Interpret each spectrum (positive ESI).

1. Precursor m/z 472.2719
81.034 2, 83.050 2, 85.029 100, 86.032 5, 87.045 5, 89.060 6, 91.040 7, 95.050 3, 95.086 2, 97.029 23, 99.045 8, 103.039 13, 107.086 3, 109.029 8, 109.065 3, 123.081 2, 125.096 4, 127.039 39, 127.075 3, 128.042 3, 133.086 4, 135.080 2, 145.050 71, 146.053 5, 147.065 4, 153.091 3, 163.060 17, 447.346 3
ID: Small ions: 109.029 C6H5O2+, 103.039 C4H7O3+, 99.045 C5H7O2+, 97.029 C5H5O2+, 91.040 C3H7O3+, 89.060 C4H9O2+, 85.029 C4H5O2+. Formula candidates: C27H38NO6+ (91% of fragment height). Observed at 3.3 min.

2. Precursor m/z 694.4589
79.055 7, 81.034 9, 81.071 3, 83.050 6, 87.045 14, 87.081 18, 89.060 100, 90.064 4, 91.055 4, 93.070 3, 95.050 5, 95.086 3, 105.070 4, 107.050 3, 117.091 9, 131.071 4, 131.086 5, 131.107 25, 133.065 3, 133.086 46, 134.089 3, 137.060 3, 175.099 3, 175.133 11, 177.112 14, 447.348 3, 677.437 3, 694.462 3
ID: Tentative composition C31H68NO15+. Confidence 0.54. Observed at 3.3 min.
Fragment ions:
  m/z 694.462 C31H68NO15+ precursor
  m/z 177.112 C8H17O4+
  m/z 175.133 C9H19O3+
  m/z 133.086 C6H13O3+
  m/z 131.107 C7H15O2+
  m/z 131.086 C10H11+
  m/z 131.071 C6H11O3+
  m/z 117.091 C6H13O2+
  m/z 105.070 C8H9+
  m/z 95.050 C6H7O+
  m/z 91.055 C7H7+
  m/z 89.060 C4H9O2+
  m/z 87.081 C5H11O+
  m/z 87.045 C4H7O2+
  m/z 83.050 C5H7O+
  m/z 81.034 C5H5O+
  m/z 79.055 C6H7+
Chance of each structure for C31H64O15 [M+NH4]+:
  CCCOCCOCCOCCOCCOCCOCCOCCOCCOCCOCCOCCOCCOCCOCCO (0.26)
  not listed (0.74)

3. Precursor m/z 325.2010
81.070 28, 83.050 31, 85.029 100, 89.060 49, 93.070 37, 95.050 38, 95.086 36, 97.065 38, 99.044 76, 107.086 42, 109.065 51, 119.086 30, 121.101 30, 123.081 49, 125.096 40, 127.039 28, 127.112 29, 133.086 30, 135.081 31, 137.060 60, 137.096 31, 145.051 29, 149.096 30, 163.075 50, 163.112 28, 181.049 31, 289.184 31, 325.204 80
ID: Formula candidates: C18H29O5+ (96% of fragment height). If C18H29O5+: assigned ions: 181.049 C9H9O4+, 163.112 C11H15O+, 163.075 C10H11O2+, 149.096 C10H13O+, 137.096 C9H13O+, 137.060 C8H9O2+, 135.081 C9H11O+, 127.112 C8H15O+, 127.039 C6H7O3+, 125.096 C8H13O+, 121.101 C9H13+, 119.086 C9H11+, 109.065 C7H9O+, 107.086 C8H11+, 99.044 C5H7O2+, 97.065 C6H9O+, 95.086 C7H11+, 95.050 C6H7O+, 93.070 C7H9+, 85.029 C4H5O2+, 83.050 C5H7O+, 81.070 C6H9+. Observed at 3.2 min.

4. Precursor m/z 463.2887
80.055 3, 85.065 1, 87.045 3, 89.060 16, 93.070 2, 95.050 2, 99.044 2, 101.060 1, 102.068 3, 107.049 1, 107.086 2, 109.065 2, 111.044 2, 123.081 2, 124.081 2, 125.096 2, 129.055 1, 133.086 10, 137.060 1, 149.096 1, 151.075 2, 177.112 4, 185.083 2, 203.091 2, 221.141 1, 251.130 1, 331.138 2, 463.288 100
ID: Tentative composition C21H44NaO9+. This ion alone may not settle the call. Confidence 0.55. Observed at 3.2 min.
Fragment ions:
  m/z 463.288 C21H44NaO9+ precursor
  m/z 203.091 C9H15O5+
  m/z 177.112 C8H17O4+
  m/z 151.075 C9H11O2+
  m/z 149.096 C10H13O+
  m/z 137.060 C8H9O2+
  m/z 133.086 C6H13O3+
  m/z 129.055 C6H9O3+
  m/z 125.096 C8H13O+
  m/z 111.044 C6H7O2+
  m/z 109.065 C7H9O+
  m/z 107.086 C8H11+
  m/z 107.049 C7H7O+
  m/z 101.060 C5H9O2+
  m/z 99.044 C5H7O2+
  m/z 95.050 C6H7O+
  m/z 93.070 C7H9+
  m/z 89.060 C4H9O2+
  m/z 87.045 C4H7O2+
  m/z 85.065 C5H9O+

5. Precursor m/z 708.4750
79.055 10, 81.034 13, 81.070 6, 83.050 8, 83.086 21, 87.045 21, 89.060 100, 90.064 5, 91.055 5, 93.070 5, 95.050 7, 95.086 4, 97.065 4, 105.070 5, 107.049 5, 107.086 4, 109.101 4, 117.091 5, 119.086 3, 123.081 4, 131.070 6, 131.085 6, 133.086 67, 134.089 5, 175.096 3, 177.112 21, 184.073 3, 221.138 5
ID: The ion is C32H70NO15+. This scan alone may not settle the call. Confidence 0.90. Observed at 3.3 min.
Fragment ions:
  m/z 221.138 C10H21O5+
  m/z 177.112 C8H17O4+
  m/z 133.086 C6H13O3+
  m/z 131.085 C10H11+
  m/z 131.070 C6H11O3+
  m/z 117.091 C6H13O2+
  m/z 107.049 C7H7O+
  m/z 105.070 C8H9+
  m/z 95.086 C7H11+
  m/z 95.050 C6H7O+
  m/z 93.070 C7H9+
  m/z 91.055 C7H7+
  m/z 89.060 C4H9O2+
  m/z 87.045 C4H7O2+
  m/z 83.086 C6H11+
  m/z 83.050 C5H7O+
  m/z 81.070 C6H9+
  m/z 81.034 C5H5O+
  m/z 79.055 C6H7+

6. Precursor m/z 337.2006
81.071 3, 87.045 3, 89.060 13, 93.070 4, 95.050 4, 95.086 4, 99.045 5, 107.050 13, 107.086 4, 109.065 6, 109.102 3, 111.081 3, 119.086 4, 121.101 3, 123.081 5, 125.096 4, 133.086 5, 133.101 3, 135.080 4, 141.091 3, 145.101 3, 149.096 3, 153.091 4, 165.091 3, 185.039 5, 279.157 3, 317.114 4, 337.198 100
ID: Formula candidates: C19H29O5+ (95% of fragment height). If C19H29O5+: main product ions: 165.091 C10H13O2+, 153.091 C9H13O2+, 149.096 C10H13O+, 145.101 C11H13+, 141.091 C8H13O2+, 135.080 C9H11O+, 133.101 C10H13+, 125.096 C8H13O+, 121.101 C9H13+, 119.086 C9H11+, 111.081 C7H11O+, 109.102 C8H13+, 109.065 C7H9O+, 107.086 C8H11+, 107.050 C7H7O+, 99.045 C5H7O2+, 95.086 C7H11+, 95.050 C6H7O+, 93.070 C7H9+, 87.045 C4H7O2+, 81.071 C6H9+. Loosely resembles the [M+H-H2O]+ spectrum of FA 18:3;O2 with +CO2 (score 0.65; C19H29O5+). Observed at 3.3 min.

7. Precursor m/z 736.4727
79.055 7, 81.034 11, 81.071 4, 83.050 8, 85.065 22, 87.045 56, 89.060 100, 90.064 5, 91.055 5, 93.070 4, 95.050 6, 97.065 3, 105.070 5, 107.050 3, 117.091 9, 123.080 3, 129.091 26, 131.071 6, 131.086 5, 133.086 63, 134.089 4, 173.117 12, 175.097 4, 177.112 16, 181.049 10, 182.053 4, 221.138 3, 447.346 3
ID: Tentative composition C33H70NO16+. Confidence 0.68. Observed at 3.2 min.
Fragment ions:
  m/z 181.049 C9H9O4+
  m/z 177.112 C8H17O4+
  m/z 175.097 C8H15O4+
  m/z 173.117 C9H17O3+
  m/z 133.086 C6H13O3+
  m/z 131.086 C10H11+
  m/z 131.071 C6H11O3+
  m/z 129.091 C7H13O2+
  m/z 117.091 C6H13O2+
  m/z 105.070 C8H9+
  m/z 95.050 C6H7O+
  m/z 93.070 C7H9+
  m/z 91.055 C7H7+
  m/z 89.060 C4H9O2+
  m/z 87.045 C4H7O2+
  m/z 85.065 C5H9O+
  m/z 83.050 C5H7O+
  m/z 81.034 C5H5O+
  m/z 79.055 C6H7+
Chance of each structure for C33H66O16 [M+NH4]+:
  C=CCOCCOCCOCCOCCOCCOCCOCCOCCOCCOCCOCCOCCOCCOCCOCCO (0.27)
  C=C(C)OCCOCCOCCOCCOCCOCCOCCOCCOCCOCCOCCOCCOCCOCCOCCO (in silico) (0.03)
  not listed (0.70)

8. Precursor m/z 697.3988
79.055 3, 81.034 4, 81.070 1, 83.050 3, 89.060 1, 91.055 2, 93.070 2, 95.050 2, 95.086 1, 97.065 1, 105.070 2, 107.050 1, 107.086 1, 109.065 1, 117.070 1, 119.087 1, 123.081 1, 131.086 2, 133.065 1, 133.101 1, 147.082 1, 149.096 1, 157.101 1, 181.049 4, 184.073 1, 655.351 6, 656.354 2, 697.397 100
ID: Likely formula C31H62O15 ([M+Na]+, ion C31H62NaO15+). This ion alone may not settle the call. Confidence 0.77. Observed at 3.2 min.
Fragment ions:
  m/z 697.397 C31H62NaO15+ precursor
  m/z 655.351 C28H56NaO15+ (loss of C3H6)
  m/z 184.073 C9H12O4+•
  m/z 181.049 C9H9O4+
  m/z 157.101 C12H13+
  m/z 149.096 C10H13O+
  m/z 133.101 C10H13+
  m/z 133.065 C9H9O+
  m/z 131.086 C10H11+
  m/z 117.070 C9H9+
  m/z 109.065 C7H9O+
  m/z 107.086 C8H11+
  m/z 107.050 C7H7O+
  m/z 105.070 C8H9+
  m/z 97.065 C6H9O+
  m/z 95.086 C7H11+
  m/z 95.050 C6H7O+
  m/z 93.070 C7H9+
  m/z 91.055 C7H7+
  m/z 89.060 C4H9O2+
  m/z 83.050 C5H7O+
  m/z 81.070 C6H9+
  m/z 81.034 C5H5O+
  m/z 79.055 C6H7+

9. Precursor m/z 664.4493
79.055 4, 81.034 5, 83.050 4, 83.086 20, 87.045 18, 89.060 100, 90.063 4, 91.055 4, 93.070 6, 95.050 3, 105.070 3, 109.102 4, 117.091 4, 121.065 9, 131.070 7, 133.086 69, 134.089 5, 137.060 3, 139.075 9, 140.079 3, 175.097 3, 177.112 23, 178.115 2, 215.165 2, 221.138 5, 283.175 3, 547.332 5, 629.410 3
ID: Likely formula C30H62O14 ([M+NH4]+, ion C30H66NO14+). This scan alone may not settle the call. Confidence 0.89. Observed at 3.2 min.
Fragment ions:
  m/z 547.332 C24H51O13+ (loss of C6H15NO)
  m/z 221.138 C10H21O5+
  m/z 177.112 C8H17O4+
  m/z 139.075 C8H11O2+
  m/z 133.086 C6H13O3+
  m/z 131.070 C6H11O3+
  m/z 121.065 C8H9O+
  m/z 117.091 C6H13O2+
  m/z 109.102 C8H13+
  m/z 93.070 C7H9+
  m/z 89.060 C4H9O2+
  m/z 87.045 C4H7O2+
  m/z 83.086 C6H11+
  m/z 81.034 C5H5O+
  m/z 79.055 C6H7+

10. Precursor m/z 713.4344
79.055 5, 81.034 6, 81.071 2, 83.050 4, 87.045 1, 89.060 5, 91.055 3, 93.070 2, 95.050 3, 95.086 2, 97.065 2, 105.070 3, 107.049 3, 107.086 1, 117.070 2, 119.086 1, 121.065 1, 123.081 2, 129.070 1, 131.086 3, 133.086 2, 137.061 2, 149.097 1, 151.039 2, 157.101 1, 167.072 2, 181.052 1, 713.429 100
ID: Tentative composition C32H66NaO15+. This ion alone may not settle the call. Confidence 0.51. Observed at 3.2 min.
Fragment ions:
  m/z 713.429 C32H66NaO15+ precursor
  m/z 157.101 C12H13+
  m/z 151.039 C8H7O3+
  m/z 149.097 C10H13O+
  m/z 133.086 C6H13O3+
  m/z 131.086 C10H11+
  m/z 129.070 C10H9+
  m/z 121.065 C8H9O+
  m/z 119.086 C9H11+
  m/z 117.070 C9H9+
  m/z 107.086 C8H11+
  m/z 107.049 C7H7O+
  m/z 105.070 C8H9+
  m/z 97.065 C6H9O+
  m/z 95.086 C7H11+
  m/z 95.050 C6H7O+
  m/z 93.070 C7H9+
  m/z 91.055 C7H7+
  m/z 89.060 C4H9O2+
  m/z 87.045 C4H7O2+
  m/z 83.050 C5H7O+
  m/z 81.071 C6H9+
  m/z 81.034 C5H5O+
  m/z 79.055 C6H7+

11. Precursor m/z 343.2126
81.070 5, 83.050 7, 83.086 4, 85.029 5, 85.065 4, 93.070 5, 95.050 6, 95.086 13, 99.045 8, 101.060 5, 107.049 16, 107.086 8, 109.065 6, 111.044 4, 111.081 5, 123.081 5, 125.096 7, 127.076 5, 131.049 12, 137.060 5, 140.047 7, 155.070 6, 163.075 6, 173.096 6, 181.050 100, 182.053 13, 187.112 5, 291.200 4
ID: Tentative composition C18H31O6+. This scan alone may not settle the call. Confidence 0.79. Observed at 3.3 min.
Fragment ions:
  m/z 187.112 C13H15O+ (loss of C5H16O5)
  m/z 181.050 C9H9O4+ (loss of C9H22O2)
  m/z 173.096 C12H13O+ (loss of C6H18O5)
  m/z 163.075 C10H11O2+ (loss of C8H20O4)
  m/z 155.070 C8H11O3+ (loss of C10H20O3)
  m/z 137.060 C8H9O2+
  m/z 131.049 C9H7O+
  m/z 127.076 C7H11O2+
  m/z 125.096 C8H13O+
  m/z 111.081 C7H11O+
  m/z 111.044 C6H7O2+
  m/z 109.065 C7H9O+
  m/z 107.086 C8H11+
  m/z 107.049 C7H7O+
  m/z 101.060 C5H9O2+
  m/z 99.045 C5H7O2+
  m/z 95.086 C7H11+
  m/z 95.050 C6H7O+
  m/z 93.070 C7H9+
  m/z 85.065 C5H9O+
  m/z 85.029 C4H5O2+
  m/z 83.086 C6H11+
  m/z 83.050 C5H7O+
  m/z 81.070 C6H9+

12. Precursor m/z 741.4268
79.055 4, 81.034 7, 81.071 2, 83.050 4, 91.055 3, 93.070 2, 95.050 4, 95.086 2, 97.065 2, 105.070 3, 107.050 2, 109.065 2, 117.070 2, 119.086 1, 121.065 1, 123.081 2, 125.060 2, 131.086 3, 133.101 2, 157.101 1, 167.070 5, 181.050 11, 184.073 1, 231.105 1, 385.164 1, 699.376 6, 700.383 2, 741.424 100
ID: Small ions: 157.101 C12H13+, 133.101 C10H13+, 131.086 C10H11+, 125.060 C7H9O2+, 119.086 C9H11+, 117.070 C9H9+, 109.065 C7H9O+, 107.050 C7H7O+, 105.070 C8H9+, 97.065 C6H9O+, 95.086 C7H11+, 95.050 C6H7O+, 93.070 C7H9+, 91.055 C7H7+, 83.050 C5H7O+, 81.071 C6H9+, 81.034 C5H5O+, 79.055 C6H7+. Commonly read as 91.055 (benzyl or tropylium), though other structures fit. Observed at 3.2 min.

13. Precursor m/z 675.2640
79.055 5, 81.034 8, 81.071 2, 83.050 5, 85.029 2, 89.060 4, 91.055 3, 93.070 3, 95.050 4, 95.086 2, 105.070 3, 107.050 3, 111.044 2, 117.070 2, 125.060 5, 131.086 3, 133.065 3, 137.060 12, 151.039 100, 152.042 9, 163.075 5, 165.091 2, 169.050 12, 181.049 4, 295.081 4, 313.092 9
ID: [M+H]+ of C34H42O14; a weak lead is COc1cc(CC(CO)C(CO)Cc2ccc(OC3OC(COC(=O)c4ccc(O)c(OC)c4)C(O)C(O)C3O)c(OC)c2)ccc1O or something close to it. Class: Lignan glycosides. Confidence 0.52. Observed at 3.2 min.
Fragment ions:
  m/z 313.092 C14H17O8+
  m/z 181.049 C9H9O4+
  m/z 169.050 C8H9O4+
  m/z 163.075 C10H11O2+
  m/z 151.039 C8H7O3+
  m/z 137.060 C8H9O2+
  m/z 125.060 C7H9O2+
  m/z 83.050 C5H7O+
  m/z 81.034 C5H5O+
  m/z 79.055 C6H7+
Chance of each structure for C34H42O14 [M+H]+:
  COc1cc(CC(CO)C(CO)Cc2ccc(OC3OC(COC(=O)c4ccc(O)c(OC)c4)C(O)C(O)C3O)c(OC)c2)ccc1O (0.41)
  not listed (0.59)

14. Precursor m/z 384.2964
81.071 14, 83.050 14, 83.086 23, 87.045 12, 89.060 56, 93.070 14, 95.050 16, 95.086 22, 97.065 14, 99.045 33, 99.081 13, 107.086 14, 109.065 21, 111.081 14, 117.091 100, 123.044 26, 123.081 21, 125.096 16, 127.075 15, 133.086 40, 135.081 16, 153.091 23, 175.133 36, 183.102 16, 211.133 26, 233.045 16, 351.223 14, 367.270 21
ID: Likely formula C18H38O7 ([M+NH4]+, ion C18H42NO7+). Class: Organooxygen compounds. Confidence 0.89. Observed at 3.3 min.
Fragment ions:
  m/z 367.270 C18H39O7+ (loss of NH3)
  m/z 211.133 C12H19O3+ (loss of C6H23NO4)
  m/z 183.102 C10H15O3+
  m/z 175.133 C9H19O3+
  m/z 153.091 C9H13O2+
  m/z 135.081 C9H11O+
  m/z 133.086 C6H13O3+
  m/z 127.075 C7H11O2+
  m/z 125.096 C8H13O+
  m/z 123.044 C7H7O2+
  m/z 117.091 C6H13O2+
  m/z 111.081 C7H11O+
  m/z 109.065 C7H9O+
  m/z 107.086 C8H11+
  m/z 99.081 C6H11O+
  m/z 99.045 C5H7O2+
  m/z 97.065 C6H9O+
  m/z 95.086 C7H11+
  m/z 95.050 C6H7O+
  m/z 93.070 C7H9+
  m/z 89.060 C4H9O2+
  m/z 87.045 C4H7O2+
  m/z 83.086 C6H11+
  m/z 83.050 C5H7O+
  m/z 81.071 C6H9+
Chance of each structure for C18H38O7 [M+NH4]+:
  OCCCOCCCOCCCOCCCOCCCOCCCO (0.18)
  not listed (0.82)

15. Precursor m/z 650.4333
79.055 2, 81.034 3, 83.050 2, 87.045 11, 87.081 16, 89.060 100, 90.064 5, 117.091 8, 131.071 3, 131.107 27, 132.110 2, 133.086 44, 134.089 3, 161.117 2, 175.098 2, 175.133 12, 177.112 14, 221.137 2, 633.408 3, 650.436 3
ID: Likely formula C29H60O14 ([M+NH4]+, ion C29H64NO14+). Class: Organooxygen compounds. Confidence 0.73. Observed at 3.2 min.
Fragment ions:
  m/z 650.436 C29H64NO14+ precursor
  m/z 177.112 C8H17O4+
  m/z 175.133 C9H19O3+
  m/z 133.086 C6H13O3+
  m/z 131.107 C7H15O2+
  m/z 117.091 C6H13O2+
  m/z 89.060 C4H9O2+
  m/z 87.081 C5H11O+
  m/z 87.045 C4H7O2+
Chance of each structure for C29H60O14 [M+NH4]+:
  CCCOCCOCCOCCOCCOCCOCCOCCOCCOCCOCCOCCOCCOCCO (in silico) (0.09)
  CC(C)OCCOCCOCCOCCOCCOCCOCCOCCOCCOCCOCCOCCOCCO (in silico) (0.06)
  not listed (0.85)

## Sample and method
Listed for the study as a whole: Homo sapiens, environmental samples
Mass spectrometer: Orbitrap (Q-Exactive)
Study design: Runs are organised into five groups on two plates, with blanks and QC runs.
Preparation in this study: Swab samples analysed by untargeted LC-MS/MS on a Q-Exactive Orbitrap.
Run details: material: swab
MassIVE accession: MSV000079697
